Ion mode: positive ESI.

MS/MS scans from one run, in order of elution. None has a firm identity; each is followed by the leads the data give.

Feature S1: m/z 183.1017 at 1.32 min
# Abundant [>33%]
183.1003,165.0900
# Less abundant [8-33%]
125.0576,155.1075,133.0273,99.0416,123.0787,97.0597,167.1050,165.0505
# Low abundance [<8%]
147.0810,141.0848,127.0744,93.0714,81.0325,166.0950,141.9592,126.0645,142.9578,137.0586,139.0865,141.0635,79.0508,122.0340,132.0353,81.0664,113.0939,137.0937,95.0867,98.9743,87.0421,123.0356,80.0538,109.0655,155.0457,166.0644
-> Likely formula C10H14O3 ([M+H]+, ion C10H15O3+).

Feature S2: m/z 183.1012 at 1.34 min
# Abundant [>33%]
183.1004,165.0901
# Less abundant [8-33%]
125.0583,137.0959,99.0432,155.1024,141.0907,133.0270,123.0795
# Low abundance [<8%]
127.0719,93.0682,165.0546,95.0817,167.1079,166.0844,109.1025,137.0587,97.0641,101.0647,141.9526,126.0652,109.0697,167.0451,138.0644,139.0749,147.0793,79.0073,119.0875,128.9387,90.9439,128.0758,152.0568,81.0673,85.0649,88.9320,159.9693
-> Likely formula C10H14O3 ([M+H]+, ion C10H15O3+). A better scan would help confirm this.
Fragment ions: 97.0641 = C6H9O+ (loss of C4H6O2); 99.0432 = C5H7O2+ (loss of C5H8O); 123.0795 = C8H11O+ (loss of C2H4O2); 137.0587 = C8H9O2+ (loss of C2H6O); 137.0959 = C9H13O+ (loss of CH2O2); 139.0749 = C8H11O2+ (loss of C2H4O); 141.0907 = C8H13O2+ (loss of C2H2O); 147.0793 = C10H11O+ (loss of 2 H2O); 165.0901 = C10H13O2+ (loss of H2O); 183.1004 = C10H15O3+ (precursor)

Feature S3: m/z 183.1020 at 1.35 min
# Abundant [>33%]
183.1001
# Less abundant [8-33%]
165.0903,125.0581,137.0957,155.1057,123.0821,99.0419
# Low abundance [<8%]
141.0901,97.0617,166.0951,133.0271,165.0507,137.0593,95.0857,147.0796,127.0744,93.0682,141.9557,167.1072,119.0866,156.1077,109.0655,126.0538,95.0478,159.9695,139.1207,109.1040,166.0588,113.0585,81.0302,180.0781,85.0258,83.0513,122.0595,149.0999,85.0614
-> Likely formula C10H14O3 ([M+H]+, ion C10H15O3+). A better scan would help confirm this.
Fragment ions: 95.0857 = C7H11+ (loss of C3H4O3); 109.0655 = C7H9O+ (loss of C3H6O2); 113.0585 = C6H9O2+ (loss of C4H6O); 127.0744 = C7H11O2+ (loss of C3H4O); 137.0593 = C8H9O2+ (loss of C2H6O); 137.0957 = C9H13O+ (loss of CH2O2); 141.0901 = C8H13O2+ (loss of C2H2O); 147.0796 = C10H11O+ (loss of 2 H2O); 155.1057 = C9H15O2+ (loss of CO); 165.0903 = C10H13O2+ (loss of H2O); 183.1001 = C10H15O3+ (precursor)

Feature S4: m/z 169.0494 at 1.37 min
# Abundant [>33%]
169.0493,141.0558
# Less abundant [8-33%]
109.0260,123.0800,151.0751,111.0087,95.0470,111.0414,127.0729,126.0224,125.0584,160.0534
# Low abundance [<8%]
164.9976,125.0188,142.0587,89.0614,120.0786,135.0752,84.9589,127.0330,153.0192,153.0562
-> Ion formula probably C8H9O4+.

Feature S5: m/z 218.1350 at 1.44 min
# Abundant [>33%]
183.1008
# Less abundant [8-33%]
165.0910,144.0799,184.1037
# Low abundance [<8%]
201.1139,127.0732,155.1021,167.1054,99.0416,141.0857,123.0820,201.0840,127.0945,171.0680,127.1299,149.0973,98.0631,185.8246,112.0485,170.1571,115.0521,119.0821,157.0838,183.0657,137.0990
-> Unassigned.

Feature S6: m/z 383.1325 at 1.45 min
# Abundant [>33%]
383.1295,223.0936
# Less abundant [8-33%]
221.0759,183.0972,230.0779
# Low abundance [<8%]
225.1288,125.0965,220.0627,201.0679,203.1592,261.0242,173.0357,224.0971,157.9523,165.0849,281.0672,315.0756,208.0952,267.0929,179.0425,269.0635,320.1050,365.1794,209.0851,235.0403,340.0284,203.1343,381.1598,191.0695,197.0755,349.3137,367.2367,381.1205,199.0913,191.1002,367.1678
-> Ion formula probably C16H24NaO9+. A better scan would help confirm this.

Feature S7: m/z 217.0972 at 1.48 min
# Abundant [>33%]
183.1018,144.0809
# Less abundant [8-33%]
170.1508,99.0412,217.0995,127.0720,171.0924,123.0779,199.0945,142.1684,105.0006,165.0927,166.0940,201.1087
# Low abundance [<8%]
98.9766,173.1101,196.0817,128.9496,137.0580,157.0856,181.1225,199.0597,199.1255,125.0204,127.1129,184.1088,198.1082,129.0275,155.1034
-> Ion formula probably C12H13N2O2+. Much of the strong signal is not assigned to this ion.

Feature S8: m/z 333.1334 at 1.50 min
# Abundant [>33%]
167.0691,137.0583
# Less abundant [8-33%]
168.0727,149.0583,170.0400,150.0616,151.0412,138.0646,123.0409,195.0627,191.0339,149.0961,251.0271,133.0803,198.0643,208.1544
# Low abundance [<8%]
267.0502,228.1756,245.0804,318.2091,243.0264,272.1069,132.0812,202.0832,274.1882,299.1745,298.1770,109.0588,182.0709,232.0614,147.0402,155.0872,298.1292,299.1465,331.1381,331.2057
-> Ion formula C18H21O6+; adduct and structure open.
